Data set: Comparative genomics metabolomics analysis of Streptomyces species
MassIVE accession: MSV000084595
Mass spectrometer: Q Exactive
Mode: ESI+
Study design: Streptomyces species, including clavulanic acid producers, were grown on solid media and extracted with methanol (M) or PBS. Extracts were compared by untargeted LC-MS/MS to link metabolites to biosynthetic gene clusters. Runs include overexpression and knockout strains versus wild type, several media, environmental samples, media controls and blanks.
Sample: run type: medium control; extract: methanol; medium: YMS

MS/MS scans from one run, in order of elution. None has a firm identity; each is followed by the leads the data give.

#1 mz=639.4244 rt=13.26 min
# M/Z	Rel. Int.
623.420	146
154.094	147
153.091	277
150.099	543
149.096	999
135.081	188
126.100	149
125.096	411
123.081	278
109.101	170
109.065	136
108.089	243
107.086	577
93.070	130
Tentative composition C39H59O7+. Another ion of the same compound would help confirm this.
Peak formulas, by exact mass: 93.070 = C7H9+; 107.086 = C8H11+; 109.065 = C7H9O+; 109.101 = C8H13+; 123.081 = C8H11O+; 125.096 = C8H13O+; 135.081 = C9H11O+; 149.096 = C10H13O+; 153.091 = C9H13O2+

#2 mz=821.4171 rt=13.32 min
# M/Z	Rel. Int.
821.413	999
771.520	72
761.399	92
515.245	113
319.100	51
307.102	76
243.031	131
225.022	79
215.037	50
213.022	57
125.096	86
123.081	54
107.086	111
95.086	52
Losses from the precursor: C2H4O2 to 761.399. Small ions: 125.096 C8H13O+, 123.081 C8H11O+, 107.086 C8H11+. No formula scored well. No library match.

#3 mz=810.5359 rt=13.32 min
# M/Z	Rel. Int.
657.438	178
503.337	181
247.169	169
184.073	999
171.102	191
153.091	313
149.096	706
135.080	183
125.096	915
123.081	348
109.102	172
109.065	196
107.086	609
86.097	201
Small ions: 171.102 C9H15O3+, 149.096 C10H13O+, 135.080 C9H11O+, 125.096 C8H13O+, 123.081 C8H11O+, 109.102 C8H13+, 109.065 C7H9O+, 107.086 C8H11+, 86.097 C5H12N+. No formula scored well. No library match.

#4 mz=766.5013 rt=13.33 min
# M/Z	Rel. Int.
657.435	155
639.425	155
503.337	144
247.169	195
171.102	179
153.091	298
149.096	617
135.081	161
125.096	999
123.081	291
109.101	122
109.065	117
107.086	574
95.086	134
Tentative composition C42H73NO9P+. Another ion of the same compound would help confirm this.
Peak formulas, by exact mass: 95.086 = C7H11+; 107.086 = C8H11+; 109.065 = C7H9O+; 109.101 = C8H13+; 123.081 = C8H11O+; 125.096 = C8H13O+; 135.081 = C9H11O+; 149.096 = C10H13O+; 153.091 = C9H13O2+; 171.102 = C9H15O3+; 247.169 = C16H23O2+

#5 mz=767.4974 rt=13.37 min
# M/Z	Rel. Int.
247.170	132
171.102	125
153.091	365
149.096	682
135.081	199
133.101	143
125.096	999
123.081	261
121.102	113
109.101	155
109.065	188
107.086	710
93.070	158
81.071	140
Small ions: 171.102 C9H15O3+, 149.096 C10H13O+, 135.081 C9H11O+, 133.101 C10H13+, 125.096 C8H13O+, 123.081 C8H11O+, 121.102 C9H13+, 109.101 C8H13+, 109.065 C7H9O+, 107.086 C8H11+, 93.070 C7H9+. No formula scored well. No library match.

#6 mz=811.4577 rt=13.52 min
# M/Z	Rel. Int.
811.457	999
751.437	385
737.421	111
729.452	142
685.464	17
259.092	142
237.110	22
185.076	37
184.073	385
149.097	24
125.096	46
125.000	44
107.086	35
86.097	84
Losses from the precursor: C2H4O2 to 751.437. Small ions: 125.096 C8H13O+, 107.086 C8H11+, 86.097 C5H12N+. No formula scored well. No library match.

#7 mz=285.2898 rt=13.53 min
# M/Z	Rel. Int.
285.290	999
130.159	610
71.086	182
Ion C17H37N2O+, likely [M+H]+ of C17H36N2O; structure open. Likely class: Organic carbonic acids and derivatives.
Peak formulas, by exact mass: 71.086 = C5H11+; 130.159 = C8H20N+; 285.290 = C17H37N2O+ precursor

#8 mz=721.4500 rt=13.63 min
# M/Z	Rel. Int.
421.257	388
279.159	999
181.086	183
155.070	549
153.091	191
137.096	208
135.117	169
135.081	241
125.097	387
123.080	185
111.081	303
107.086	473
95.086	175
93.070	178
Tentative composition C40H65O11+.
Peak formulas, by exact mass: 93.070 = C7H9+; 95.086 = C7H11+; 107.086 = C8H11+; 111.081 = C7H11O+; 123.080 = C8H11O+; 125.097 = C8H13O+; 135.081 = C9H11O+; 135.117 = C10H15+; 137.096 = C9H13O+; 153.091 = C9H13O2+; 155.070 = C8H11O3+; 181.086 = C10H13O3+; 279.159 = C16H23O4+
